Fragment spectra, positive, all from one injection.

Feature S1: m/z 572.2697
70.066:50 86.097:51 131.049:42[C9H7O+] 151.075:36 161.059:52[C10H9O2+] 163.075:194[C10H11O2+] 167.070:999[C9H11O3+] 168.073:98 177.091:32 179.070:38 181.086:98[C10H13O3+] 193.086:225[C11H13O3+] 233.117:53[C14H17O3+] 237.112:29 355.154:115 387.180:41 405.190:116 406.194:37
-> Tentatively Ssioriside, COc1cc(CC(CO)C(COC2OCC(O)C(O)C2O)Cc2cc(OC)c(O)c(OC)c2)cc(OC)c1O or a related isomer (C27H38O12, [M+NH4]+). Eluted at 2.9 min.
Ranked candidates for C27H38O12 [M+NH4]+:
Ssioriside, COc1cc(CC(CO)C(COC2OCC(O)C(O)C2O)Cc2cc(OC)c(O)c(OC)c2)cc(OC)c1O: 0.68
other: 0.32

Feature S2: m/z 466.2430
70.066:244 86.097:65 91.889:53 136.075:80 186.059:62 230.868:57 249.112:999[C14H17O4+] 250.115:141 261.071:71 261.123:78 302.150:71 303.152:85 317.923:61 337.122:81
-> Ion formula probably C24H36NO8+. A better scan would help confirm this. Eluted at 2.8 min.

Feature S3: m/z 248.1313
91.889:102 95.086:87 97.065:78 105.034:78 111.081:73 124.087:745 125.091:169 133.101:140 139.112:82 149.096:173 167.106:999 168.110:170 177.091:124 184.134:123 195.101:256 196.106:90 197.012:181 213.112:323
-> Ion formula probably C11H22NO3S+. The call may need more than this one scan. Eluted at 2.9 min.

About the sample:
Organism or sample type: Homo sapiens
Mass spectrometer: Q Exactive
Study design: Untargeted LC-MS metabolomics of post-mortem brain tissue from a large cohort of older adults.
Material: brain tissue
Dataset: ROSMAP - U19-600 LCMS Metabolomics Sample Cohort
Keywords: brain
